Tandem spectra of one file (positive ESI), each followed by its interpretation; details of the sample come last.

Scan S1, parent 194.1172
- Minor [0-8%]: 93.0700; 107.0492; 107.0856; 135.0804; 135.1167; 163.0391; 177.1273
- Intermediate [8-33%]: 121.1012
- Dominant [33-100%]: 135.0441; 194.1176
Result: Low-mass fragments fit 135.1167 C10H15+, 121.1012 C9H13+, 107.0856 C8H11+, 93.0700 C7H9+. Eluted at 7.3 min.

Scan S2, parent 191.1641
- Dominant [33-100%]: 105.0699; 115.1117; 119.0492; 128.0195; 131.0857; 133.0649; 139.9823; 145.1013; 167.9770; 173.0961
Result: Unassigned. Eluted at 7.1 min.

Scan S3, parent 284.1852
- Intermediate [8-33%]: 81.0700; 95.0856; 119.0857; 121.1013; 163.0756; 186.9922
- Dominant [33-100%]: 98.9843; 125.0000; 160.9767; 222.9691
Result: Low-mass fragments fit 121.1013 C9H13+, 119.0857 C9H11+, 95.0856 C7H11+, 81.0700 C6H9+. Eluted at 7.3 min.

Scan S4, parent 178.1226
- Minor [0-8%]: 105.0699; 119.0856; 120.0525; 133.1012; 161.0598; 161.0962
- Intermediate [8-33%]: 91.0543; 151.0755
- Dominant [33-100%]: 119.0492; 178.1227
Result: Low-mass fragments fit 133.1012 C10H13+, 119.0856 C9H11+, 105.0699 C8H9+, 91.0543 C7H7+. Eluted at 7.0 min.

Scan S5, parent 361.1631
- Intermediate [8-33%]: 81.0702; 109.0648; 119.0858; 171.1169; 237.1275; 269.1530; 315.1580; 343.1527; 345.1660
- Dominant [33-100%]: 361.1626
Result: Low-mass fragments fit 171.1169 C13H15+, 119.0858 C9H11+, 81.0702 C6H9+. Eluted at 7.4 min.

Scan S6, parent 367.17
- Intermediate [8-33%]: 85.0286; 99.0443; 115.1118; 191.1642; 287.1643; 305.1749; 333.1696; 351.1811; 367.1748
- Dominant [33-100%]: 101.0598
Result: Likely metal adduct ion. Eluted at 7.2 min.

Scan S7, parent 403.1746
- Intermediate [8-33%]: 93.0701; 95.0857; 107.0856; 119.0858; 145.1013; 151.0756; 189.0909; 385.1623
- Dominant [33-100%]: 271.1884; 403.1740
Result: Low-mass fragments fit 145.1013 C11H13+, 119.0858 C9H11+, 107.0856 C8H11+, 95.0857 C7H11+, 93.0701 C7H9+. Eluted at 7.0 min.

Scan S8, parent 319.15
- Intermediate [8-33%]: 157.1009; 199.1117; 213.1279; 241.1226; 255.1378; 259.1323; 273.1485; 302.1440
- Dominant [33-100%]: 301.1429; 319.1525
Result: Low-mass fragments fit 157.1009 C12H13+. Eluted at 7.1 min.

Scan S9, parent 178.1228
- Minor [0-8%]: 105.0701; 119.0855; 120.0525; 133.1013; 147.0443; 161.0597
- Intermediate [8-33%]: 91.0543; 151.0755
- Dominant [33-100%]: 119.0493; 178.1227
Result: Low-mass fragments fit 133.1013 C10H13+, 119.0855 C9H11+, 105.0701 C8H9+, 91.0543 C7H7+. Eluted at 7.1 min.

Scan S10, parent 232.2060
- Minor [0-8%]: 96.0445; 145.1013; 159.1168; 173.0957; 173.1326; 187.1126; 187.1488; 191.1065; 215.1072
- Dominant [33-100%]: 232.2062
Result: Low-mass fragments fit 173.1326 C13H17+, 159.1168 C12H15+, 145.1013 C11H13+. Eluted at 7.3 min.

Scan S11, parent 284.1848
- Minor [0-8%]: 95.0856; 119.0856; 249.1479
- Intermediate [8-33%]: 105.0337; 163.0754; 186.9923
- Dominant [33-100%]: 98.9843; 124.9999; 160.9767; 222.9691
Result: Low-mass fragments fit 119.0856 C9H11+, 95.0856 C7H11+. Eluted at 7.4 min.

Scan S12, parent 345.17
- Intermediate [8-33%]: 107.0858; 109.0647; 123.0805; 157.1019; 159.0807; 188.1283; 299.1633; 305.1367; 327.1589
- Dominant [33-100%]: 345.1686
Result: Low-mass fragments fit 157.1019 C12H13+, 107.0858 C8H11+. Eluted at 7.1 min.

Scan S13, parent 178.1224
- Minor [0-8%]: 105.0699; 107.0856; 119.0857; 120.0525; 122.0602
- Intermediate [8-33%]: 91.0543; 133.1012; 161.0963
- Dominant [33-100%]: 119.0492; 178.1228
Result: Low-mass fragments fit 133.1012 C10H13+, 119.0857 C9H11+, 107.0856 C8H11+, 105.0699 C8H9+, 91.0543 C7H7+. Eluted at 7.4 min.

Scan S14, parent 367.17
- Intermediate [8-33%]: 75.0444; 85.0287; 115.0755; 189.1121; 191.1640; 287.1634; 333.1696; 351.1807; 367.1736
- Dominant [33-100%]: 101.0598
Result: Likely metal adduct ion. Eluted at 7.0 min.

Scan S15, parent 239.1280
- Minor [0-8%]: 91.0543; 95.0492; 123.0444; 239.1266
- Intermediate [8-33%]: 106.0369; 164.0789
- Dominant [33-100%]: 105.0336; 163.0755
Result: Unassigned. Eluted at 7.4 min.

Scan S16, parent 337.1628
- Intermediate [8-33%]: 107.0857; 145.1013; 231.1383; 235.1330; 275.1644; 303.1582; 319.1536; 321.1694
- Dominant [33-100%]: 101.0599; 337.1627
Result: Low-mass fragments fit 145.1013 C11H13+, 107.0857 C8H11+. Eluted at 7.3 min.

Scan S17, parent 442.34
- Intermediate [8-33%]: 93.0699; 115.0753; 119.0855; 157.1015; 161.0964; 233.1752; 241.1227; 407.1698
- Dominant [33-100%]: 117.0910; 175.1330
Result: Low-mass fragments fit 157.1015 C12H13+, 119.0855 C9H11+, 93.0699 C7H9+. Eluted at 6.9 min.

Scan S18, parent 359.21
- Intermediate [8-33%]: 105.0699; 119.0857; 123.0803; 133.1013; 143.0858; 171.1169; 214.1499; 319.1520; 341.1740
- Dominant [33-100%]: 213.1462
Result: Low-mass fragments fit 171.1169 C13H15+, 143.0858 C11H11+, 133.1013 C10H13+, 119.0857 C9H11+, 105.0699 C8H9+. Eluted at 6.9 min.

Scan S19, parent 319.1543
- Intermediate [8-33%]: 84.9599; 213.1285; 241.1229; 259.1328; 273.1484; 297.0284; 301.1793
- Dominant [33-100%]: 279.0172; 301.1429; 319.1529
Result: Unknown. Eluted at 7.0 min.

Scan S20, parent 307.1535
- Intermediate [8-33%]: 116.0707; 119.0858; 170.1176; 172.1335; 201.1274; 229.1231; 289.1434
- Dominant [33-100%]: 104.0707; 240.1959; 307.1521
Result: Low-mass fragments fit 119.0858 C9H11+, 116.0707 C5H10NO2+, 104.0707 C4H10NO2+. Eluted at 7.0 min.

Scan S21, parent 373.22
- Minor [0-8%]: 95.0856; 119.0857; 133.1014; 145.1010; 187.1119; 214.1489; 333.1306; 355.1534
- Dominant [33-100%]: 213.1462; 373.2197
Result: Low-mass fragments fit 145.1010 C11H13+, 133.1014 C10H13+, 119.0857 C9H11+, 95.0856 C7H11+. Eluted at 7.3 min.

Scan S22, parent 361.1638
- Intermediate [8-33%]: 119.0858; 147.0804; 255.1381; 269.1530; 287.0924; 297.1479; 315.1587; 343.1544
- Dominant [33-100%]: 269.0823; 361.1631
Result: Low-mass fragments fit 119.0858 C9H11+. Eluted at 6.9 min.

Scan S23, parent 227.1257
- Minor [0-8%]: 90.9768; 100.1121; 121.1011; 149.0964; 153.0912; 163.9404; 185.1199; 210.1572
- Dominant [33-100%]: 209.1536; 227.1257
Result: Unknown. Eluted at 7.2 min.

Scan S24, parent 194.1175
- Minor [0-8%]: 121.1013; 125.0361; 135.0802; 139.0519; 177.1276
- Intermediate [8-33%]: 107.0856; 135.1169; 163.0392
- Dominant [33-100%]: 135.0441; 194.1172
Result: Low-mass fragments fit 135.1169 C10H15+, 121.1013 C9H13+, 107.0856 C8H11+. Eluted at 7.2 min.

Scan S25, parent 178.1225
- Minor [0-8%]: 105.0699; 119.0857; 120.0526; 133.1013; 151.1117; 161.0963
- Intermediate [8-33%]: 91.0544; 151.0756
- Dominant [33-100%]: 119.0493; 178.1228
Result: Low-mass fragments fit 133.1013 C10H13+, 119.0857 C9H11+, 105.0699 C8H9+, 91.0544 C7H7+. Eluted at 7.3 min.

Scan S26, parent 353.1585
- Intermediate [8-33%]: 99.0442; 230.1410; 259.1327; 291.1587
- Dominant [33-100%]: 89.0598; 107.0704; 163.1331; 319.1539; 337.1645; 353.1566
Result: Low-mass fragments fit 163.1331 C8H19O3+, 107.0704 C4H11O3+, 89.0598 C4H9O2+. Eluted at 7.1 min.

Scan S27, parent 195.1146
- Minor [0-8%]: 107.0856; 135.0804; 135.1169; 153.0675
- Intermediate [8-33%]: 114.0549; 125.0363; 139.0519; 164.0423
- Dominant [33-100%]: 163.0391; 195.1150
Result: Low-mass fragments fit 114.0549 C5H8NO2+, 107.0856 C8H11+. Eluted at 7.0 min.

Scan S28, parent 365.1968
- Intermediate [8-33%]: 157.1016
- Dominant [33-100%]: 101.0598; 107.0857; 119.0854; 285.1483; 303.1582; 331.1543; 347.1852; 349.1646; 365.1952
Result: Probably not a sample metabolite as such: calcium adduct ion, CaC16H36NO3Cl+. Eluted at 7.4 min.

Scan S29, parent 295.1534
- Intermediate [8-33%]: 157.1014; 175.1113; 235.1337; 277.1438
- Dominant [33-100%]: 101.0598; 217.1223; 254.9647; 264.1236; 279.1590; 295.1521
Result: Low-mass fragments fit 157.1014 C12H13+. Eluted at 7.2 min.

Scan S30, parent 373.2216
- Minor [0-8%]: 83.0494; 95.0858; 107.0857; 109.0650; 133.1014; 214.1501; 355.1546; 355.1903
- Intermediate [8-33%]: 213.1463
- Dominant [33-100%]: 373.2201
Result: Low-mass fragments fit 133.1014 C10H13+, 107.0857 C8H11+, 95.0858 C7H11+. Eluted at 7.1 min.

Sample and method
Source given for the study: environmental samples
Instrument: Q Exactive
Preparation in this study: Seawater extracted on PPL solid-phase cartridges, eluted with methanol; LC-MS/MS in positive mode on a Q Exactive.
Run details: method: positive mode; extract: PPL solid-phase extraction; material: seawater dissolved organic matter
Study: Marine DOM Hawaii K-Bay Survey
Repository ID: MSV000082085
